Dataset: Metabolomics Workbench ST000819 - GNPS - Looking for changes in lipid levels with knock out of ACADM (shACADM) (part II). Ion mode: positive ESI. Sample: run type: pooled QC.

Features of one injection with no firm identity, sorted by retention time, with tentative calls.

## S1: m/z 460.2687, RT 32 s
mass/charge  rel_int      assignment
74.0991      2
107.0863     1
119.0863     38           C9H11+
135.0809     11           C9H11O+
281.1375     8            C15H21O5+
295.1162     2
415.2116     54           C24H31O6+ (C2H7N lost)
460.2683     100          C26H38NO6+ precursor
-> Ion formula probably C26H38NO6+.

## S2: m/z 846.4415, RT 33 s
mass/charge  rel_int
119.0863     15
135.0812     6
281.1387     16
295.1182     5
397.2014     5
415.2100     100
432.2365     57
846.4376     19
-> By mass alone: 135.0812 C9H11O+, 119.0863 C9H11+.

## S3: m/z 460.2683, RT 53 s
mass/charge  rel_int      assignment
107.0869     2
119.0864     48           C9H11+
133.0656     3
135.0816     17
147.1182     2
249.1118     3            C14H17O4+
281.1399     10           C15H21O5+
309.1714     6            C17H25O5+
397.2024     2
415.2129     67           C24H31O6+ (C2H7N lost)
425.2332     11           C26H33O5+ (H2O + NH3 lost)
443.2054     2
443.2439     8            C26H35O6+ (NH3 lost)
460.2711     100          C26H38NO6+ precursor
-> Ion formula probably C26H38NO6+.

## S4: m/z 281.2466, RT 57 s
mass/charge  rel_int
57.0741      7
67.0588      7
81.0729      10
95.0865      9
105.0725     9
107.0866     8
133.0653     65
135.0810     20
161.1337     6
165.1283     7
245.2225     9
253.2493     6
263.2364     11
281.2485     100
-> Composition C18H33O2+; not identified further.

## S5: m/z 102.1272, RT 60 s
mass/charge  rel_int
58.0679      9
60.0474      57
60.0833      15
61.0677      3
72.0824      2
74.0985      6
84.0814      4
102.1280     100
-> Ion formula probably C6H16N+.

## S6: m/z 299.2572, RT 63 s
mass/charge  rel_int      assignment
57.0730      6
97.0999      5
123.1131     5
130.9384     14
179.1801     6            C13H23+
187.0018     19
198.1077     6
235.2387     5
243.0613     6
245.2241     8
253.2542     8            C17H33O+ (CH2O2 lost)
263.2374     28           C18H31O+ (2 H2O lost)
281.2479     100          C18H33O2+ (H2O lost)
299.2571     37           C18H35O3+ precursor
-> C18H35O3+; most likely C18H34O3 as [M+H]+. No structure assigned. A better scan would help confirm this.
Structure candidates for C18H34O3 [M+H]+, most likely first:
- FA 18:1+1O, CCCCCCCCC1OC1CCCCCCCC(=O)O (30%)
- 10-Oxooctadecanoic acid, CCCCCCCCC(=O)CCCCCCCCC(=O)O (8%)
- not listed (62%)

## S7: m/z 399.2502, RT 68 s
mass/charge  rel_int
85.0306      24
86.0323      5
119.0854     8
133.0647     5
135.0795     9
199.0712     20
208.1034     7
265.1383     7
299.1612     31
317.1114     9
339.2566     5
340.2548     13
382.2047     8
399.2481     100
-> Ion formula probably C18H40O7P+. A better scan would help confirm this.

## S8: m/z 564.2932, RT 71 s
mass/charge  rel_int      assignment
119.0851     11           C9H11+
133.0647     48           C9H9O+
151.0739     4
263.1264     3
279.1232     22           C15H19O5+
395.1811     5
413.1939     84           C24H29O6+
491.1535     5
503.1870     6
519.2338     7
547.2045     4
547.2711     55           C33H39O7+ (NH3 lost)
547.3270     9
564.2939     100          C33H42NO7+ precursor
-> C33H42NO7+; most likely C33H38O7 as [M+NH4]+. No structure assigned.

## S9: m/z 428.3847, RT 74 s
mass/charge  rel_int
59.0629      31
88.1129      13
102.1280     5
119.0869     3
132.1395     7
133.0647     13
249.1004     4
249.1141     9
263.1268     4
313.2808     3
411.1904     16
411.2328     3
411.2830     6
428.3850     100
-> By mass alone: 102.1280 C6H16N+, 88.1129 C5H14N+.

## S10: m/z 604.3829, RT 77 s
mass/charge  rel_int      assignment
87.0461      2
121.0648     2
163.0751     3            C10H11O2+
177.1275     22           C12H17O+
207.1017     32           C12H15O3+
219.1378     3            C14H19O2+
263.1646     55           C16H23O3+
475.2332     23           C26H35O8+
531.2960     14           C30H43O8+ (C4H11N lost)
587.3582     3            C34H51O8+ (NH3 lost)
604.3836     100          C34H54NO8+ precursor
-> Likely Cc1cc(CCC(=O)OCCOCCOCCOC(=O)CCc2cc(C)c(O)c(C(C)(C)C)c2)cc(C(C)(C)C)c1O (C34H50O8, [M+NH4]+).
Structure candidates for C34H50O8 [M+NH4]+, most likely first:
- Cc1cc(CCC(=O)OCCOCCOCCOC(=O)CCc2cc(C)c(O)c(C(C)(C)C)c2)cc(C(C)(C)C)c1O (81%)
- Cc1cc(O)c(C(C)(C)C)cc1CCC(=O)OCCOCCOCCOC(=O)CCc1cc(C(C)(C)C)c(O)cc1C (5%)
- not listed (14%)

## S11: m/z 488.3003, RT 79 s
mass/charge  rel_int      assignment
74.0995      7
119.0858     29           C9H11+
133.0642     8            C9H9O+
135.0807     10           C9H11O+
231.1029     4            C14H15O3+
249.1114     15           C14H17O4+
281.1394     4            C15H21O5+
295.1164     3            C15H19O6+
309.1690     6            C17H25O5+
408.3701     4
415.2097     41           C24H31O6+ (C4H11N lost)
471.2710     53
471.3287     4
488.2980     100          C28H42NO6+ precursor
-> Ion formula probably C28H42NO6+.

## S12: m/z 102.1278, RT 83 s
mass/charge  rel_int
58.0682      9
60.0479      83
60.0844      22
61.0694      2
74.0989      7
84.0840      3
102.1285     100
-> Ion formula probably C6H16N+.

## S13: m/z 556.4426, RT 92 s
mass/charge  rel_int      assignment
89.0605      6            C4H9O2+
133.0856     14           C6H13O3+
177.1115     9            C8H17O4+
221.1382     2            C10H21O5+
265.1635     1
283.1740     2
327.2007     3            C14H31O8+
371.2266     52           C16H35O9+
415.2833     9
539.4133     10           C28H59O9+ (NH3 lost)
556.4389     100          C28H62NO9+ precursor
-> Likely Octaethylene glycol monododecyl ether, CCCCCCCCCCCCOCCOCCOCCOCCOCCOCCOCCOCCO or a close isomer (C28H58O9, [M+NH4]+).
Structure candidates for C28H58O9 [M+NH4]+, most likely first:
- Octaethylene glycol monododecyl ether, CCCCCCCCCCCCOCCOCCOCCOCCOCCOCCOCCOCCO (71%)
- not listed (29%)

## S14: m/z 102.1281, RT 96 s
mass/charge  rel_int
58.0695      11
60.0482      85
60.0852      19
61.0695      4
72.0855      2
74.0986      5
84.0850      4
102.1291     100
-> Ion formula probably C6H16N+.

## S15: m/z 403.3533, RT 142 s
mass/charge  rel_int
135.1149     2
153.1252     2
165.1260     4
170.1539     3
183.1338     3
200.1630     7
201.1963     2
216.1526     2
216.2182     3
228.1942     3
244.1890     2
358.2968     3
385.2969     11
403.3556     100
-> Mass differences fit C2H7N to 358.2968.

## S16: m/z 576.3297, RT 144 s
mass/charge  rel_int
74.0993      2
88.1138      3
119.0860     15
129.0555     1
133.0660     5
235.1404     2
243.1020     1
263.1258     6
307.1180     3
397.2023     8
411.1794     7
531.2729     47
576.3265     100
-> Mass differences fit C2H7N to 531.2729. By mass alone: 119.0860 C9H11+.

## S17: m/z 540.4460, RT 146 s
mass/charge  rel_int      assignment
89.0608      4
133.0864     9
177.1129     4
221.1407     1
239.1500     2            C10H23O6+
283.1765     2            C12H27O7+
327.2014     33           C14H31O8+
329.3037     1
523.4224     13           C28H59O8+ (NH3 lost)
540.4464     100          C28H62NO8+ precursor
-> C28H62NO8+; most likely C28H58O8 as [M+NH4]+. No structure assigned.
Structure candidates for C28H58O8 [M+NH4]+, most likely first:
- CCCCCCCCCCCCCCOCCOCCOCCOCCOCCOCCOCCO (26%)
- CCCCCCCCCCCCC(C)OCCOCCOCCOCCOCCOCCOCCO (in silico) (6%)
- not listed (68%)

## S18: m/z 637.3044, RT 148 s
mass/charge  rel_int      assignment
337.0228     7            C11H15O8P2+
393.0856     8            C15H23O8P2+
469.1171     5            C21H27O8P2+
525.1786     24           C25H35O8P2+
581.2401     68           C29H43O8P2+ (C4H8 lost)
637.3019     100          C33H51O8P2+ precursor
-> Ion formula probably C33H51O8P2+. Another ion of the same compound would help confirm this.

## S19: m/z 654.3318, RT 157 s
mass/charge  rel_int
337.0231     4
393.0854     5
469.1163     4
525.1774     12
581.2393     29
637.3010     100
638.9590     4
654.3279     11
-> Ion formula probably C33H54NO8P2+. A better scan would help confirm this.

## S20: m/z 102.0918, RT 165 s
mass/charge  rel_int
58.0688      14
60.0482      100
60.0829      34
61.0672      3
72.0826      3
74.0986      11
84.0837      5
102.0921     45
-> Ion formula probably C5H12NO+.

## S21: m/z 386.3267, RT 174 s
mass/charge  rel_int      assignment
81.0722      38
95.0871      40
107.0860     22           C8H11+
131.0858     40           C10H11+
149.1326     20           C11H17+
163.1479     41           C12H19+
173.1320     76           C13H17+
175.1484     38           C13H19+
191.1420     24           C13H19O+
193.1575     29
209.1525     38           C13H21O2+
209.1750     29
228.1962     85           C13H26NO2+
244.1904     100          C13H26NO3+
-> Ion formula probably C22H44NO4+. A better scan would help confirm this.

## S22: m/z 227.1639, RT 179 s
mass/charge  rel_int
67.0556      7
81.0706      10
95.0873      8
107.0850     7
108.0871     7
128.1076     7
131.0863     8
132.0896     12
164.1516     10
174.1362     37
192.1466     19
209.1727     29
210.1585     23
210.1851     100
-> Composition C13H23O3+; not identified further. Another ion of the same compound would help confirm this. Some main peaks are unassigned, so the spectrum may be mixed.

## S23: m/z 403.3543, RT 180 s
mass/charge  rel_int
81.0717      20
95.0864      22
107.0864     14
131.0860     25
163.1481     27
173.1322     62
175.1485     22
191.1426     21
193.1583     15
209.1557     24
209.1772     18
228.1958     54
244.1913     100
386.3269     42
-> Candidate ion formulas, none certain: C22H47N2O4+ (87% of fragment height). Assuming C22H47N2O4+: fragments: 386.3269 C22H44NO4+, 244.1913 C13H26NO3+, 228.1958 C13H26NO2+, 193.1583 C13H21O+, 191.1426 C13H19O+, 175.1485 C13H19+, 173.1322 C13H17+, 163.1481 C12H19+, 131.0860 C10H11+, 107.0864 C8H11+, 95.0864 C7H11+.

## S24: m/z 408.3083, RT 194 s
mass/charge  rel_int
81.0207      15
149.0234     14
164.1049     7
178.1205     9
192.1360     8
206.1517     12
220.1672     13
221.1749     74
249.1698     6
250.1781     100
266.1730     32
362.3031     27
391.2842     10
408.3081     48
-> Ion formula probably C24H42NO4+. A better scan would help confirm this.

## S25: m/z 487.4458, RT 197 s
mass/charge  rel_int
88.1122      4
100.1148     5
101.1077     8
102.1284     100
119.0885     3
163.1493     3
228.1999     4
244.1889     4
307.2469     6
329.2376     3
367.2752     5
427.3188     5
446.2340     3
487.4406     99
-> By mass alone: 102.1284 C6H16N+, 101.1077 C5H13N2+. Candidate ion formulas, none certain: C28H59N2O4+ (40% of fragment height).

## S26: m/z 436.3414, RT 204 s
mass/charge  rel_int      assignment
71.0890      2
113.1299     1
149.0229     40           C8H5O3+
167.0351     6
195.1215     2
261.1505     3
279.1613     5
383.3346     2
391.2863     47           C24H39O4+ (C2H7N lost)
395.3015     2
401.3467     8
419.3204     9
419.3913     3
436.3435     100          C26H46NO4+ precursor
-> Ion formula probably C26H46NO4+. A better scan would help confirm this.
Structure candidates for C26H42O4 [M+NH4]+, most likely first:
- 2-octadecoxycarbonylbenzoic acid, CCCCCCCCCCCCCCCCCCOC(=O)c1ccccc1C(=O)O (13%)
- Dinonyl phthalate, CCCCCCCCCOC(=O)c1ccccc1C(=O)OCCCCCCCCC (9%)
- Octyl decyl phthalate, CCCCCCCCCCOC(=O)c1ccccc1C(=O)OCCCCCCCC (7%)
- 1-O-heptyl 2-O-undecyl benzene-1,2-dicarboxylate, CCCCCCCCCCCOC(=O)c1ccccc1C(=O)OCCCCCCC (3%)
- not listed (68%)

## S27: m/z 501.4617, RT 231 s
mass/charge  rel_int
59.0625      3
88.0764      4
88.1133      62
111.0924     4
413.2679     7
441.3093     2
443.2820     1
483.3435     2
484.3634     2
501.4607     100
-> By mass alone: 111.0924 C6H11N2+, 88.0764 C4H10NO+.

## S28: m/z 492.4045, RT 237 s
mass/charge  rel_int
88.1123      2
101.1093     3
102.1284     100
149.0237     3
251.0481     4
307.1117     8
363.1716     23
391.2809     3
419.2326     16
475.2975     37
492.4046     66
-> Ion formula probably C30H54NO4+. The call may need more than this one scan.

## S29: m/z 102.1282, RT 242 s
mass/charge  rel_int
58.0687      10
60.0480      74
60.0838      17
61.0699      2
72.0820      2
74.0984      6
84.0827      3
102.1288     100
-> Ion formula probably C6H16N+.
